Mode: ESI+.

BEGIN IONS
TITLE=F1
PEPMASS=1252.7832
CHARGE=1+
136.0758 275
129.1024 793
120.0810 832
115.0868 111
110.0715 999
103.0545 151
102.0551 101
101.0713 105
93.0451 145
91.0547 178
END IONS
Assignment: By mass alone: 120.0810 C8H10N+, 115.0868 C5H11N2O+, 110.0715 C5H8N3+, 103.0545 C8H7+, 102.0551 C4H8NO2+, 101.0713 C4H9N2O+, 93.0451 C5H5N2+, 91.0547 C7H7+. No confident formula. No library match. Elutes at 6.0 min.

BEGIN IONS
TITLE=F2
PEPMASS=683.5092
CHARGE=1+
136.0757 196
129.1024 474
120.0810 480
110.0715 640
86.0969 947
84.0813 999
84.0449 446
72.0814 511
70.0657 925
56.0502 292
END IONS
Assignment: By mass alone: 120.0810 C8H10N+, 110.0715 C5H8N3+, 86.0969 C5H12N+, 84.0813 C5H10N+, 84.0449 C4H6NO+, 72.0814 C4H10N+, 70.0657 C4H8N+, 56.0502 C3H6N+. Ranked ion formulas (unconfirmed): C40H67N4O5+ 0.08. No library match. Elutes at 5.9 min.

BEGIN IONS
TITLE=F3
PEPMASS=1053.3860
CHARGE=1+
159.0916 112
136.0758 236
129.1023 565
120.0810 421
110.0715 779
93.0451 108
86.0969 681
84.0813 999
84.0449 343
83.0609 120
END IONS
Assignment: By mass alone: 159.0916 C10H11N2+, 120.0810 C8H10N+, 110.0715 C5H8N3+, 93.0451 C5H5N2+, 86.0969 C5H12N+, 84.0813 C5H10N+, 84.0449 C4H6NO+, 83.0609 C4H7N2+. No confident formula. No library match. Elutes at 5.9 min.

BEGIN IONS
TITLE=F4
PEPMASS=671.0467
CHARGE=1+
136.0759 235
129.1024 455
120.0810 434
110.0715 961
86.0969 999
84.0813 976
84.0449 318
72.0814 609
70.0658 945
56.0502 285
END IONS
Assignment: By mass alone: 120.0810 C8H10N+, 110.0715 C5H8N3+, 86.0969 C5H12N+, 84.0813 C5H10N+, 84.0449 C4H6NO+, 72.0814 C4H10N+, 70.0658 C4H8N+, 56.0502 C3H6N+. No confident formula. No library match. Elutes at 6.0 min.

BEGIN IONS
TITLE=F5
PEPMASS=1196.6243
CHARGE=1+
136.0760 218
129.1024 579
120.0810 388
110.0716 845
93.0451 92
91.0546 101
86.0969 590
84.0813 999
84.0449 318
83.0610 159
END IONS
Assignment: By mass alone: 120.0810 C8H10N+, 110.0716 C5H8N3+, 93.0451 C5H5N2+, 91.0546 C7H7+, 86.0969 C5H12N+, 84.0813 C5H10N+, 84.0449 C4H6NO+, 83.0610 C4H7N2+. No confident formula. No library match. Elutes at 5.9 min.

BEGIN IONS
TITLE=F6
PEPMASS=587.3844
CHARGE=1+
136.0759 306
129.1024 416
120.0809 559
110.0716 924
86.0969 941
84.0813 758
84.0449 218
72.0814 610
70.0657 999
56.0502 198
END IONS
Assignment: By mass alone: 120.0809 C8H10N+, 110.0716 C5H8N3+, 86.0969 C5H12N+, 84.0813 C5H10N+, 84.0449 C4H6NO+, 72.0814 C4H10N+, 70.0657 C4H8N+, 56.0502 C3H6N+. No confident formula. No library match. Elutes at 6.1 min.

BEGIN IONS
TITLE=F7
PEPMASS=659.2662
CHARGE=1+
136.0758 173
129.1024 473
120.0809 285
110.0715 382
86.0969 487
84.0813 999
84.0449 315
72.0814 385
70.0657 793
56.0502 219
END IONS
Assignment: By mass alone: 120.0809 C8H10N+, 110.0715 C5H8N3+, 86.0969 C5H12N+, 84.0813 C5H10N+, 84.0449 C4H6NO+, 72.0814 C4H10N+, 70.0657 C4H8N+, 56.0502 C3H6N+. No confident formula. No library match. Elutes at 6.1 min.

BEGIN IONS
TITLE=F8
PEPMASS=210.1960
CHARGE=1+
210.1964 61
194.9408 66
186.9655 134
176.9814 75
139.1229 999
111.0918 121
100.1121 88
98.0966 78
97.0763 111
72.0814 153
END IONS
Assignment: Composition C12H24N3+; not identified further. This scan alone may not settle the call. Confidence 0.96. Elutes at 6.7 min.
Peak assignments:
  72.0814 = C4H10N+
  97.0763 = C5H9N2+
  98.0966 = C6H12N+
  100.1121 = C6H14N+
  111.0918 = C6H11N2+
  139.1229 = C8H15N2+
  210.1964 = precursor

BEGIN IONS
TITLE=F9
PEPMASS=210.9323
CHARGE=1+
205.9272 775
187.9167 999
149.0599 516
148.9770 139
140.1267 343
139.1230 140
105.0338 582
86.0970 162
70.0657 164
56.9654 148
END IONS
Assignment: No confident formula. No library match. Elutes at 6.5 min.

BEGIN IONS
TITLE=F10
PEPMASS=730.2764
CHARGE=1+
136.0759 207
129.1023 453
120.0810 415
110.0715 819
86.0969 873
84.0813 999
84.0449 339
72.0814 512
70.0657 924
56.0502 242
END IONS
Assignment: By mass alone: 120.0810 C8H10N+, 110.0715 C5H8N3+, 86.0969 C5H12N+, 84.0813 C5H10N+, 84.0449 C4H6NO+, 72.0814 C4H10N+, 70.0657 C4H8N+, 56.0502 C3H6N+. No confident formula. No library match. Elutes at 6.0 min.

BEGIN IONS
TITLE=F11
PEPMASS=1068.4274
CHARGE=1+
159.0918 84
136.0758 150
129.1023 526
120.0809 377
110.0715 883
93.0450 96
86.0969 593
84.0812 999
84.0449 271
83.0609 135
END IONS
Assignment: By mass alone: 159.0918 C10H11N2+, 120.0809 C8H10N+, 110.0715 C5H8N3+, 93.0450 C5H5N2+, 86.0969 C5H12N+, 84.0812 C5H10N+, 84.0449 C4H6NO+, 83.0609 C4H7N2+. No confident formula. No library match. Elutes at 6.0 min.

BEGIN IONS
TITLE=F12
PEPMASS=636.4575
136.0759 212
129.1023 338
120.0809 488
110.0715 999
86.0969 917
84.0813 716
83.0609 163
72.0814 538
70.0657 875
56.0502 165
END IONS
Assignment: By mass alone: 120.0809 C8H10N+, 110.0715 C5H8N3+, 86.0969 C5H12N+, 84.0813 C5H10N+, 83.0609 C4H7N2+, 72.0814 C4H10N+, 70.0657 C4H8N+, 56.0502 C3H6N+. Ranked ion formulas (unconfirmed): C35H62N3O7+ 0.37. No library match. Elutes at 6.1 min.

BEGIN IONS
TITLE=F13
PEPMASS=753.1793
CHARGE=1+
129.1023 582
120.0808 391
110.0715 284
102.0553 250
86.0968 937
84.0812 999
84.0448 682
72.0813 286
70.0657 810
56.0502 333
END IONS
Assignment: By mass alone: 120.0808 C8H10N+, 110.0715 C5H8N3+, 102.0553 C4H8NO2+, 86.0968 C5H12N+, 84.0812 C5H10N+, 84.0448 C4H6NO+, 72.0813 C4H10N+, 70.0657 C4H8N+, 56.0502 C3H6N+. No confident formula. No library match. Elutes at 6.1 min.

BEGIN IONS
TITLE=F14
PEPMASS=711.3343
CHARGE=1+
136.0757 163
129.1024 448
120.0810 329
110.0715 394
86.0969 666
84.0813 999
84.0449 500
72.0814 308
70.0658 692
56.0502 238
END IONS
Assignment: By mass alone: 120.0810 C8H10N+, 110.0715 C5H8N3+, 86.0969 C5H12N+, 84.0813 C5H10N+, 84.0449 C4H6NO+, 72.0814 C4H10N+, 70.0658 C4H8N+, 56.0502 C3H6N+. No confident formula. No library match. Elutes at 6.1 min.

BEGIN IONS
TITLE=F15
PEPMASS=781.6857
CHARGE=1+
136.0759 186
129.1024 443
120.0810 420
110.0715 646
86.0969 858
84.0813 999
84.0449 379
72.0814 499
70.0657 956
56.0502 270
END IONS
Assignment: By mass alone: 120.0810 C8H10N+, 110.0715 C5H8N3+, 86.0969 C5H12N+, 84.0813 C5H10N+, 84.0449 C4H6NO+, 72.0814 C4H10N+, 70.0657 C4H8N+, 56.0502 C3H6N+. No confident formula. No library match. Elutes at 5.9 min.

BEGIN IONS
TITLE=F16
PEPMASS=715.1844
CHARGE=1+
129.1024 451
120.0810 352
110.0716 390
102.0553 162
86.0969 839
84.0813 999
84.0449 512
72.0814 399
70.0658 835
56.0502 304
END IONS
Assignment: By mass alone: 120.0810 C8H10N+, 110.0716 C5H8N3+, 102.0553 C4H8NO2+, 86.0969 C5H12N+, 84.0813 C5H10N+, 84.0449 C4H6NO+, 72.0814 C4H10N+, 70.0658 C4H8N+, 56.0502 C3H6N+. No confident formula. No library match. Elutes at 6.0 min.

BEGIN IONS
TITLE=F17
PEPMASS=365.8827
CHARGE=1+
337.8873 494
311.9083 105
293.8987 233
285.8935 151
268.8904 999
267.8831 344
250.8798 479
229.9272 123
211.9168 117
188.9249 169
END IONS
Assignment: Reads as inorganic or metal-containing ion. Confidence 0.80. Elutes at 7.5 min.

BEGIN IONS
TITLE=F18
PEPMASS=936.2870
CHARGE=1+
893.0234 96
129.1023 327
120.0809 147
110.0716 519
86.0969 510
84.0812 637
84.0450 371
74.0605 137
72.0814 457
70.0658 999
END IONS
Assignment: By mass alone: 120.0809 C8H10N+, 86.0969 C5H12N+, 84.0812 C5H10N+, 84.0450 C4H6NO+, 74.0605 C3H8NO+, 72.0814 C4H10N+, 70.0658 C4H8N+. No confident formula. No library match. Elutes at 6.2 min.

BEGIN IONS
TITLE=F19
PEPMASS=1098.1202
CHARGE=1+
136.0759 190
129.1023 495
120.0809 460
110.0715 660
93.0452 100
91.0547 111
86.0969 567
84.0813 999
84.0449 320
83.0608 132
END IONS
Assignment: By mass alone: 120.0809 C8H10N+, 110.0715 C5H8N3+, 93.0452 C5H5N2+, 91.0547 C7H7+, 86.0969 C5H12N+, 84.0813 C5H10N+, 84.0449 C4H6NO+, 83.0608 C4H7N2+. No confident formula. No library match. Elutes at 6.1 min.

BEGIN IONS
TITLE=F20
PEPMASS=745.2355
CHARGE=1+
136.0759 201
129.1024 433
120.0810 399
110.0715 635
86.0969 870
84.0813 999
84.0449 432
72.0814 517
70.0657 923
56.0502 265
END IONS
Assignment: By mass alone: 120.0810 C8H10N+, 110.0715 C5H8N3+, 86.0969 C5H12N+, 84.0813 C5H10N+, 84.0449 C4H6NO+, 72.0814 C4H10N+, 70.0657 C4H8N+, 56.0502 C3H6N+. Ranked ion formulas (unconfirmed): C25H41N6O20+ 0.29. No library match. Elutes at 6.0 min.

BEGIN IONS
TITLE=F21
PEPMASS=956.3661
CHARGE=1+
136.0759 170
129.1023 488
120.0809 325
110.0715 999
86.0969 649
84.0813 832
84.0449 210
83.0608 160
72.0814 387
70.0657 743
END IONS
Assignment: By mass alone: 120.0809 C8H10N+, 110.0715 C5H8N3+, 86.0969 C5H12N+, 84.0813 C5H10N+, 84.0449 C4H6NO+, 83.0608 C4H7N2+, 72.0814 C4H10N+, 70.0657 C4H8N+. No confident formula. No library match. Elutes at 6.1 min.

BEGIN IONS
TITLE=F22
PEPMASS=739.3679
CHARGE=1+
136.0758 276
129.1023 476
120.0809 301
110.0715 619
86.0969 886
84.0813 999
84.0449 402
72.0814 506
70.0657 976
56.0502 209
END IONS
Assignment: By mass alone: 120.0809 C8H10N+, 110.0715 C5H8N3+, 86.0969 C5H12N+, 84.0813 C5H10N+, 84.0449 C4H6NO+, 72.0814 C4H10N+, 70.0657 C4H8N+, 56.0502 C3H6N+. No confident formula. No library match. Elutes at 6.1 min.

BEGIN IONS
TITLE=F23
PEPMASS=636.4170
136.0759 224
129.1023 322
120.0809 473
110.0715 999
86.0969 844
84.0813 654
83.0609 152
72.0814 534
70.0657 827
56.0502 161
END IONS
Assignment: By mass alone: 120.0809 C8H10N+, 110.0715 C5H8N3+, 86.0969 C5H12N+, 84.0813 C5H10N+, 83.0609 C4H7N2+, 72.0814 C4H10N+, 70.0657 C4H8N+, 56.0502 C3H6N+. No confident formula. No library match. Elutes at 6.0 min.

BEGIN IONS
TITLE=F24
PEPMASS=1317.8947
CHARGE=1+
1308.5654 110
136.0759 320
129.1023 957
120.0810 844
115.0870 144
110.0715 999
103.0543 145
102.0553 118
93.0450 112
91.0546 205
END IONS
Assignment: By mass alone: 120.0810 C8H10N+, 115.0870 C5H11N2O+, 110.0715 C5H8N3+, 103.0543 C8H7+, 102.0553 C4H8NO2+, 93.0450 C5H5N2+, 91.0546 C7H7+. No confident formula. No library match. Elutes at 6.1 min.

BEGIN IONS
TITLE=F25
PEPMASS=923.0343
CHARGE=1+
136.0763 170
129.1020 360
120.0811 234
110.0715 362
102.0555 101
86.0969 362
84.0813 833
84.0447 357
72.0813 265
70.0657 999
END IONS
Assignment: By mass alone: 136.0763 C8H10NO+, 120.0811 C8H10N+, 110.0715 C5H8N3+, 102.0555 C4H8NO2+, 86.0969 C5H12N+, 84.0813 C5H10N+, 84.0447 C4H6NO+, 72.0813 C4H10N+, 70.0657 C4H8N+. No confident formula. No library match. Elutes at 6.2 min.

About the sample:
Organism or sample type: Golden Syrian hamster
Instrument: Q Exactive Plus
Preparation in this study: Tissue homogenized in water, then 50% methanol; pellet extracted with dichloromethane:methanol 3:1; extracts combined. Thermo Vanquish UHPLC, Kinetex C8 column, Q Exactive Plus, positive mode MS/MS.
Run details: health: infected with Leishmania donovani; treatment: no antibiotics; material: spleen; method: C8 column, positive mode, Q Exactive Plus
Project: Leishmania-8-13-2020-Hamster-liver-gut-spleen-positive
